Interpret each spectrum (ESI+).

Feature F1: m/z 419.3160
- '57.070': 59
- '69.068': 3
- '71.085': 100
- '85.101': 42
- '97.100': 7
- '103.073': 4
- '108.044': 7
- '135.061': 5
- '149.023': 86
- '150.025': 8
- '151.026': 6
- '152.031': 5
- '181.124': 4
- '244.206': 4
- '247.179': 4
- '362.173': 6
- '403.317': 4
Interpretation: Candidate ion formulas, none certain: C26H43O4+, score 0.83. Assuming C26H43O4+: fragment formulas: 149.023 C8H5O3+, 85.101 C6H13+, 71.085 C5H11+, 57.070 C4H9+. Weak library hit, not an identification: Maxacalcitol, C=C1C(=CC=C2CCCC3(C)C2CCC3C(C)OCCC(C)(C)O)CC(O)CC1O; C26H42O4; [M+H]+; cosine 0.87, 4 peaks. It comes off at 14.1 min.

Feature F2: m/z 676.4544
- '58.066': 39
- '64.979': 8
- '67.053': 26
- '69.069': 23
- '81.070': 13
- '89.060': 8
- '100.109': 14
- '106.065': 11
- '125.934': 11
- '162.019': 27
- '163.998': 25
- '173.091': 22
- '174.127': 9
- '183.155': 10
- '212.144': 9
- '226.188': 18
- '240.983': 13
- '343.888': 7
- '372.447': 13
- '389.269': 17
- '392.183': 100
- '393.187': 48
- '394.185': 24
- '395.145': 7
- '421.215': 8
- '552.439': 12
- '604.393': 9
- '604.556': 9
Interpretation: Low-mass fragments fit 174.127 C12H16N+, 106.065 C7H8N+, 89.060 C4H9O2+, 81.070 C6H9+, 69.069 C5H9+. No formula scored well. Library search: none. It comes off at 14.4 min.

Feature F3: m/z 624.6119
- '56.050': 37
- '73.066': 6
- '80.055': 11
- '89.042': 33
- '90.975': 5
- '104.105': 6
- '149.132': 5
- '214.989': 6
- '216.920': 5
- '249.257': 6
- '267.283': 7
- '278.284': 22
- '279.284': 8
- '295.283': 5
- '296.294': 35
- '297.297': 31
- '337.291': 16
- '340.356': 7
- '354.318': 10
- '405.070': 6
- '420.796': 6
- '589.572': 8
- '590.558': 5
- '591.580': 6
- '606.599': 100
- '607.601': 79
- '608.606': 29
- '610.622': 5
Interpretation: Neutral losses: H2O to 606.599. Candidate ion formulas, none certain: C43H78NO+, score 0.60. Assuming C43H78NO+: fragment formulas: 606.599 C43H76N+, 589.572 C43H73+, 340.356 C22H46NO+, 296.294 C19H38NO+, 278.284 C19H36N+, 249.257 C18H33+, 149.132 C11H17+, 56.050 C3H6N+. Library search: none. It comes off at 14.3 min.

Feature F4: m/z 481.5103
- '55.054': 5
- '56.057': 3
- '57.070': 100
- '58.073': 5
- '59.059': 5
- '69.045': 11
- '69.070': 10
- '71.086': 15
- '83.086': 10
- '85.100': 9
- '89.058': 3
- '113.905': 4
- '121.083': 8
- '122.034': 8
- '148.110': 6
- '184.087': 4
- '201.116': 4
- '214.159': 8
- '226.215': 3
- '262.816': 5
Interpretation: Ion formula C31H65N2O+; adduct and structure open. A better scan would help confirm this. It comes off at 14.0 min.
Peak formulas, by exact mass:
  83.086 C6H11+
  71.086 C5H11+
  69.070 C5H9+
  69.045 C3H5N2+
  59.059 C2H7N2+
  57.070 C4H9+
  55.054 C4H7+

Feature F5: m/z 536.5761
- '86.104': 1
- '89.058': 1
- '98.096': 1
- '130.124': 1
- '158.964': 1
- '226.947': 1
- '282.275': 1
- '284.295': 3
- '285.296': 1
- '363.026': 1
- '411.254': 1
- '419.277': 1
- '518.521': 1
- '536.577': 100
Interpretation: Tentative composition C36H74NO+. It comes off at 14.3 min.

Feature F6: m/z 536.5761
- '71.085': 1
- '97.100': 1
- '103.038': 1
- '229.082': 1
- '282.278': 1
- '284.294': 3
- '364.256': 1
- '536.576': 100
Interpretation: Tentative composition C36H74NO+. It comes off at 14.2 min.
Peak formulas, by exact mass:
  536.576 precursor
  284.294 C18H38NO+
  282.278 C18H36NO+
  97.100 C7H13+
  71.085 C5H11+
Structure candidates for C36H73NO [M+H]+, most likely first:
  N-octadecyloctadecanamide, CCCCCCCCCCCCCCCCCCNC(=O)CCCCCCCCCCCCCCCCC: 27%
  16-methyl-N-(16-methylheptadecyl)heptadecanamide, CC(C)CCCCCCCCCCCCCCCNC(=O)CCCCCCCCCCCCCCC(C)C: 15%
  N-octadecyloctadecan-1-imine oxide, CCCCCCCCCCCCCCCCCC=[N+]([O-])CCCCCCCCCCCCCCCCCC: 6%
  36-aminohexatriacontan-18-one, CCCCCCCCCCCCCCCCCC(=O)CCCCCCCCCCCCCCCCCCN: 3%
  not listed: 49%

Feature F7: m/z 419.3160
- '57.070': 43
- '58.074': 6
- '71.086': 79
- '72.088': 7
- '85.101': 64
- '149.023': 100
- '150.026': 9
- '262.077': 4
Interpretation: Candidate ion formulas, none certain: C26H43O4+, score 0.86. Top candidate: [M+H]+ of C26H42O4. Assuming C26H43O4+: peaks explained: 149.023 C8H5O3+, 85.101 C6H13+, 71.086 C5H11+, 57.070 C4H9+. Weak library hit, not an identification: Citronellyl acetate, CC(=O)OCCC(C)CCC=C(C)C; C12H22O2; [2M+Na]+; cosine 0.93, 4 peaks. It comes off at 14.0 min.

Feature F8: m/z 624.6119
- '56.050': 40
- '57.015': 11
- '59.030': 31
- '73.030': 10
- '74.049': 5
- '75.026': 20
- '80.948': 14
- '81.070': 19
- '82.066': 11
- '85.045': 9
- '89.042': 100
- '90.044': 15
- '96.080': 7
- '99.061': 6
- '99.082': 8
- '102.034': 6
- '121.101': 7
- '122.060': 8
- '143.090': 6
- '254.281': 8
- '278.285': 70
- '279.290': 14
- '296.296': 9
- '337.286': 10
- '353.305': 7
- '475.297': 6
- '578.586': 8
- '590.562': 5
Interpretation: Low-mass fragments fit 122.060 C7H8NO+, 121.101 C9H13+, 102.034 C7H4N+, 96.080 C6H10N+, 82.066 C5H8N+, 81.070 C6H9+, 56.050 C3H6N+. No formula scored well. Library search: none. It comes off at 14.3 min.

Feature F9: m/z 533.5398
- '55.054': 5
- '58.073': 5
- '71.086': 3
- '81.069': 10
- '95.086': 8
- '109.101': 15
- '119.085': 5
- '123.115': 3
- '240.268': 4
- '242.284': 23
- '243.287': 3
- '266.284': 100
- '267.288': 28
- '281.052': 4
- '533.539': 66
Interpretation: Low-mass fragments fit 119.085 C9H11+, 109.101 C8H13+, 95.086 C7H11+, 81.069 C6H9+, 55.054 C4H7+. Candidate ion formulas, none certain: C35H69N2O+, score 0.11. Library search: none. It comes off at 14.0 min.

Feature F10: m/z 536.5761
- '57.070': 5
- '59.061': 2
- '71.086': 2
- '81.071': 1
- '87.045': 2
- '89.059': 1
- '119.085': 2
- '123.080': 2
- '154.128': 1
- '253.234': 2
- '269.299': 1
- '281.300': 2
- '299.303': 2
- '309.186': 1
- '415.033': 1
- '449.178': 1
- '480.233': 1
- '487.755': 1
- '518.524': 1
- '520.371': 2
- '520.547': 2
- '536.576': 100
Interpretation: Tentative composition C36H74NO+. It comes off at 14.0 min.

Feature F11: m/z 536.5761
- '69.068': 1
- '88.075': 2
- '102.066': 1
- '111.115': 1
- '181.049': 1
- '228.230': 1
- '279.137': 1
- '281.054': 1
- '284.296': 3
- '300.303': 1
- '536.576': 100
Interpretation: Tentative composition C36H74NO+. It comes off at 14.1 min.

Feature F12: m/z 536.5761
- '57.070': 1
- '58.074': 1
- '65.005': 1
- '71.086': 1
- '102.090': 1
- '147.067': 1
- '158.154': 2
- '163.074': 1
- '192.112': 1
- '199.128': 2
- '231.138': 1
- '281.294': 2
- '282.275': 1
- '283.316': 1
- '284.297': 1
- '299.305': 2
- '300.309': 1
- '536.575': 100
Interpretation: Tentative composition C36H74NO+. A better scan would help confirm this. It comes off at 14.1 min.

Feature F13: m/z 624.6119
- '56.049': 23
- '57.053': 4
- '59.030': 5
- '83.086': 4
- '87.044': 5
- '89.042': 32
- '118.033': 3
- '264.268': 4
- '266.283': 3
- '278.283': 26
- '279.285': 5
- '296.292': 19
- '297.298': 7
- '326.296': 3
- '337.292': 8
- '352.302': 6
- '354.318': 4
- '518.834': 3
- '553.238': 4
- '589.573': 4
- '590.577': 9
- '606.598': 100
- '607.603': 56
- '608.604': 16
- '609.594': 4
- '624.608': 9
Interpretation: Neutral losses: H2O to 606.598. Low-mass fragments fit 56.049 C3H6N+. No formula scored well. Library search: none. It comes off at 14.3 min.

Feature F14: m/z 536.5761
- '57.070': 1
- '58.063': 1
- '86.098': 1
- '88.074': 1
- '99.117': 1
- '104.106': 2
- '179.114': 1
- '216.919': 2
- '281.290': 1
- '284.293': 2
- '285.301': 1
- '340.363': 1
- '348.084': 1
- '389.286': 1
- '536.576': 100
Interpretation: [M+H]+ of C36H73NO; a weak lead is N-octadecyloctadecanamide, CCCCCCCCCCCCCCCCCCNC(=O)CCCCCCCCCCCCCCCCC or something close to it. Class: Fatty Acyls. It comes off at 14.4 min.
Peak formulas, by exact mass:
  536.576 precursor
  284.293 C18H38NO+
  104.106 C5H14NO+
  99.117 C7H15+
  88.074 C4H10NO+
  57.070 C4H9+
Structure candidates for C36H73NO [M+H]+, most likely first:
  N-octadecyloctadecanamide, CCCCCCCCCCCCCCCCCCNC(=O)CCCCCCCCCCCCCCCCC: 56%
  not listed: 44%

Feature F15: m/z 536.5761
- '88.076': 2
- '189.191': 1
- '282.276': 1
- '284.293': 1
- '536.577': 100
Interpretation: Tentative composition C36H74NO+. It comes off at 14.3 min.
Peak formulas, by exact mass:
  536.577 precursor
  284.293 C18H38NO+
  88.076 C4H10NO+

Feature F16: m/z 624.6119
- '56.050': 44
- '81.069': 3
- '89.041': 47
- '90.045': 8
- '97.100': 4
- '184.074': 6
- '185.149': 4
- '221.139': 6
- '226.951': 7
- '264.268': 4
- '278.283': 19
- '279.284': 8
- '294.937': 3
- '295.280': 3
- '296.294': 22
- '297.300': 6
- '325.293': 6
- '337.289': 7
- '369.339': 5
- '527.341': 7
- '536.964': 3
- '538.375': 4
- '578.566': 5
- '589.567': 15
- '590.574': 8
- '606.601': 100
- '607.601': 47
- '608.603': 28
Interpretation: Neutral losses: H2O to 606.601. Low-mass fragments fit 56.050 C3H6N+. No formula scored well. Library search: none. It comes off at 14.3 min.

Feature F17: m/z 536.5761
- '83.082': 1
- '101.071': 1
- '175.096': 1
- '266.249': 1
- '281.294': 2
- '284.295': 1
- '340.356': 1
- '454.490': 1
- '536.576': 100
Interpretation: Tentative composition C36H74NO+. It comes off at 14.1 min.

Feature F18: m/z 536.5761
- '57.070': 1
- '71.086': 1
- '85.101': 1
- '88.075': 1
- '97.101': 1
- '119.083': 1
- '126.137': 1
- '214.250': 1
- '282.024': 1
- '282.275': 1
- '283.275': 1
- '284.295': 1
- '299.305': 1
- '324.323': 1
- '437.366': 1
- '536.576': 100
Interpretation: Tentative composition C36H74NO+. It comes off at 14.1 min.
Peak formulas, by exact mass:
  536.576 precursor
  284.295 C18H38NO+
  97.101 C7H13+
  88.075 C4H10NO+
  85.101 C6H13+
  71.086 C5H11+
  57.070 C4H9+
Structure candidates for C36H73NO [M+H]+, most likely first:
  N-octadecyloctadecanamide, CCCCCCCCCCCCCCCCCCNC(=O)CCCCCCCCCCCCCCCCC: 34%
  N-octadecyloctadecan-1-imine oxide, CCCCCCCCCCCCCCCCCC=[N+]([O-])CCCCCCCCCCCCCCCCCC: 3%
  not listed: 63%

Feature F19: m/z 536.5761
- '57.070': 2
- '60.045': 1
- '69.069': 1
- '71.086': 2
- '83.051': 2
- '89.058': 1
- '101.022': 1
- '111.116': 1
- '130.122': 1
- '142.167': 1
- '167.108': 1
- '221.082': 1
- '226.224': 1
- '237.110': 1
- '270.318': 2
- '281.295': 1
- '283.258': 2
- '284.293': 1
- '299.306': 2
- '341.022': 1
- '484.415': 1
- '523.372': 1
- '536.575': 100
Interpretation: C36H74NO+; most likely C36H73NO as [M+H]+. No structure assigned. It comes off at 14.0 min.

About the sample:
Organism: Tunicata
Acquired on: 6545 Q-TOF LC/MS
Preparation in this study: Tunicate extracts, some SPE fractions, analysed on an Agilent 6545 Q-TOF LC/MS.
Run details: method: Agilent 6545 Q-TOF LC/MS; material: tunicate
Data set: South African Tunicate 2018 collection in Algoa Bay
